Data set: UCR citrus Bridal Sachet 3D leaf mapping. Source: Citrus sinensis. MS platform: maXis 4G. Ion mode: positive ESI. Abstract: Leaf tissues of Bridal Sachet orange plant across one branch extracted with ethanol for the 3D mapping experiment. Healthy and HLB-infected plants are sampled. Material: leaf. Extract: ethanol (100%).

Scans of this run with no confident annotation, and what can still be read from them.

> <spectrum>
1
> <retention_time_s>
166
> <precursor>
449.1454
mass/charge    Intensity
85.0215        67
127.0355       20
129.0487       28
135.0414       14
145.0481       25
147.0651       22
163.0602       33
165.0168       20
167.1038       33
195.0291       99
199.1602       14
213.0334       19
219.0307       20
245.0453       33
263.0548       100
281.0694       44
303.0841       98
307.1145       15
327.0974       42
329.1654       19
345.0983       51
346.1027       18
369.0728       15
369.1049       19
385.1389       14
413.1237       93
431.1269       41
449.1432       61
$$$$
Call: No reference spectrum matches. No confident formula. Neutral losses: 2 H2O to 413.1237, C6H10O4 to 303.0841.

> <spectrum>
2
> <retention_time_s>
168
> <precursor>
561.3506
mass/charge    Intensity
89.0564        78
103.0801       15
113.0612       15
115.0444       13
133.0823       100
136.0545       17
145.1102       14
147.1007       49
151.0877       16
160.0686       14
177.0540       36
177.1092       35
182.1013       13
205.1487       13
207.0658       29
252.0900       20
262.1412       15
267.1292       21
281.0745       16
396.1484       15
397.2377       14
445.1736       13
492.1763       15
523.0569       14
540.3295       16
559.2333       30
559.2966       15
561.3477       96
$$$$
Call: Best ion formula, uncertain: C25H53O13+. A better scan would help confirm this. Much of the strong signal is not assigned to this ion.

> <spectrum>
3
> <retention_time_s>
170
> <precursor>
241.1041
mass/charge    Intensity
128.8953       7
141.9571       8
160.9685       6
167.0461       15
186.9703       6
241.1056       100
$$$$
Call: Ion formula C10H18NaO5+; adduct and structure open. This ion alone may not settle the call.

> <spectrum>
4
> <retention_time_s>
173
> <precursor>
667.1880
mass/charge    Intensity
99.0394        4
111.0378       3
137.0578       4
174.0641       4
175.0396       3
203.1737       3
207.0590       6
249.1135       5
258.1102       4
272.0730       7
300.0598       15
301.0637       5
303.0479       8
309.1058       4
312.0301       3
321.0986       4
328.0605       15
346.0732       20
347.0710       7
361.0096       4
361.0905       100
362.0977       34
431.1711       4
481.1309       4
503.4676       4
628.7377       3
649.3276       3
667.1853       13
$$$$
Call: Ion C30H35O17+, likely [M+H]+ of C30H34O17; structure open. Estimated probability 0.80.
Peak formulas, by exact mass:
249.1135 C14H17O4+
303.0479 C15H11O7+
361.0905 C18H17O8+
481.1309 C22H25O12+
667.1853 C30H35O17+ precursor

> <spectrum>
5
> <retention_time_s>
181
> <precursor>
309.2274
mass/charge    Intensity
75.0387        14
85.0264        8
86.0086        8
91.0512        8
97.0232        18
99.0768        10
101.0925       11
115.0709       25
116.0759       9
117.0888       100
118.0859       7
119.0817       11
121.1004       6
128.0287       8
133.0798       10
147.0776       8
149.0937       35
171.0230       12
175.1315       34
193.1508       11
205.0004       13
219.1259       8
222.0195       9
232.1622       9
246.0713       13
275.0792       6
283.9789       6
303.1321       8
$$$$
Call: Best ion formula, uncertain: C15H33O6+. A better scan would help confirm this. Much of the strong signal is not assigned to this ion.

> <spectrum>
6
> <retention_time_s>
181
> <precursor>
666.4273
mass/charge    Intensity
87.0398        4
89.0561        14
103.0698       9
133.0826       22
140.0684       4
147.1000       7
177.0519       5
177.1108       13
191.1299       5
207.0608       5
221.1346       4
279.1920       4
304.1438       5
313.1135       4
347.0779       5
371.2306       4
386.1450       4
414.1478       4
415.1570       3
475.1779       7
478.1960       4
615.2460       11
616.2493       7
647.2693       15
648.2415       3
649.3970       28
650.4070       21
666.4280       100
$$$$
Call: Best ion formula, uncertain: C29H64NO15+. A better scan would help confirm this.

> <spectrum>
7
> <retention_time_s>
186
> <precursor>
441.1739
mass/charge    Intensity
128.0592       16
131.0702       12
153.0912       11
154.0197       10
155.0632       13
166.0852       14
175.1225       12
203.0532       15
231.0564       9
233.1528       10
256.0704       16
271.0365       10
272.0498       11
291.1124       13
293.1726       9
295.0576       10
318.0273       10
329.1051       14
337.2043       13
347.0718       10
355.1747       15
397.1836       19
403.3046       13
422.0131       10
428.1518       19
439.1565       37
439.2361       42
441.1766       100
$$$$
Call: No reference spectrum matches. No confident formula. Neutral losses: CO2 to 397.1836, C3H2O3 to 355.1747.

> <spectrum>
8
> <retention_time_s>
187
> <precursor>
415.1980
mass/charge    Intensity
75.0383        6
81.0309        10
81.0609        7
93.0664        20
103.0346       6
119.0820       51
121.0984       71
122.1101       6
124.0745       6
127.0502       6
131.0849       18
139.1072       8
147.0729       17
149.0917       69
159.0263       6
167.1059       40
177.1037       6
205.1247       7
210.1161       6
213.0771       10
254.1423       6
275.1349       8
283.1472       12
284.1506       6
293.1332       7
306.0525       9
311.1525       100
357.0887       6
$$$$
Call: Ion formula C20H31O9+; adduct and structure open. A better scan would help confirm this. Much of the strong signal is not assigned to this ion.

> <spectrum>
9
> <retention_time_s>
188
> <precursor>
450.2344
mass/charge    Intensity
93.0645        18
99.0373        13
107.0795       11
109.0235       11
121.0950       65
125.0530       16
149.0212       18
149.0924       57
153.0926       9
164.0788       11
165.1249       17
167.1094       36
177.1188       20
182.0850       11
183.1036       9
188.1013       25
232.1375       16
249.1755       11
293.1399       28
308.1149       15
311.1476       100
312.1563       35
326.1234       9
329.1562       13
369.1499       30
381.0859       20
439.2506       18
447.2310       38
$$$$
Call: Ion formula C20H36NO10+; adduct and structure open. A better scan would help confirm this. Much of the strong signal is not assigned to this ion.

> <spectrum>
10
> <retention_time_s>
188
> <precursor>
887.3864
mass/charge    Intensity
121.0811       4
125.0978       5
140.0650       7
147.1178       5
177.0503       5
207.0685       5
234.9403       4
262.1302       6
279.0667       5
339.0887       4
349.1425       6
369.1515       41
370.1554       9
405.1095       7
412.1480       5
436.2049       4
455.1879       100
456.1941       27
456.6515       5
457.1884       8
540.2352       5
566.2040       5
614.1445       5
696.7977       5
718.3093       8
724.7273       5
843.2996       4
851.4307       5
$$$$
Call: Ion C40H64NaO20+, likely [2M+Na]+ of C20H32O10; structure open. This ion alone may not settle the call. Estimated probability 0.84.
Peak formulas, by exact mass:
147.1178 C11H15+
177.0503 C8H10NaO3+

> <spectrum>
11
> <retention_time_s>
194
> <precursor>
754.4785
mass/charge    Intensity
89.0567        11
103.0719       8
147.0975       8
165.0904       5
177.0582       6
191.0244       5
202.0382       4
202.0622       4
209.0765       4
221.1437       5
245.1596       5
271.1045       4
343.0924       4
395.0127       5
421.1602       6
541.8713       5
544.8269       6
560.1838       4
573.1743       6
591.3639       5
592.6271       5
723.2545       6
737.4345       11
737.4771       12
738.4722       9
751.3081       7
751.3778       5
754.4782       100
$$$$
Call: Best ion formula, uncertain: C33H72NO17+. A better scan would help confirm this.

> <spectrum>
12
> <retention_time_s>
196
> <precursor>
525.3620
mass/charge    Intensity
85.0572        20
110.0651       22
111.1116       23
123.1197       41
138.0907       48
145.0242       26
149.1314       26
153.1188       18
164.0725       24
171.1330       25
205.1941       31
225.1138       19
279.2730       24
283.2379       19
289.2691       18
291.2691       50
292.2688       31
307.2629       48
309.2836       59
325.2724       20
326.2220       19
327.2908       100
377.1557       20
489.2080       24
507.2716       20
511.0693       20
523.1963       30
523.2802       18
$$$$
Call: Best ion formula, uncertain: C26H53O10+. A better scan would help confirm this. Much of the strong signal is not assigned to this ion.

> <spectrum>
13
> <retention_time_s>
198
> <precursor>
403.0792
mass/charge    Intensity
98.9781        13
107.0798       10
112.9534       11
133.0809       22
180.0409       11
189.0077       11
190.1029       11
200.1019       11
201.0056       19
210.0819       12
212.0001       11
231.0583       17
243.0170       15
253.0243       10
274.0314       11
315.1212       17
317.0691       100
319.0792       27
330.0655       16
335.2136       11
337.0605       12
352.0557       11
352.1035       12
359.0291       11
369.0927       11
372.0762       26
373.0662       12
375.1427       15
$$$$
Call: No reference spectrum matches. No confident formula. Neutral losses: CH2O to 373.0662, H2S to 369.0927. Fragments with one fitting formula: 107.0798 C3H11N2O2+.

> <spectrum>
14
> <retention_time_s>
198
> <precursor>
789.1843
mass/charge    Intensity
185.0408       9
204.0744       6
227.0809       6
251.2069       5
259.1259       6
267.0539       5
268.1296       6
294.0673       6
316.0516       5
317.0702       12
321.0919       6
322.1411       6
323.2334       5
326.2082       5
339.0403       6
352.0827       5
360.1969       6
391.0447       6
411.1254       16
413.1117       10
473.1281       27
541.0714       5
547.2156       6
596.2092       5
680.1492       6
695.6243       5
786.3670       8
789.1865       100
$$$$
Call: Best ion formula, uncertain: C34H38NaO20+. Estimated probability 0.59.
Peak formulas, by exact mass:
185.0408 C6H10NaO5+
317.0702 C9H17O12+
789.1865 C34H38NaO20+ precursor

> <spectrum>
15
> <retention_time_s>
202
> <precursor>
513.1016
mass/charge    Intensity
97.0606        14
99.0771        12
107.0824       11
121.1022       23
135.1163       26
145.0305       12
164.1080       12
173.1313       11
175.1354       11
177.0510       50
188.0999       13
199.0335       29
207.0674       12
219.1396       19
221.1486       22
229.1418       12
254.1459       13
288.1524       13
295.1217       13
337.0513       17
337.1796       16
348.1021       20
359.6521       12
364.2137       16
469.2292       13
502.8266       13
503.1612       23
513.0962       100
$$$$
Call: Best ion formula, uncertain: C23H22NaO12+. A better scan would help confirm this.
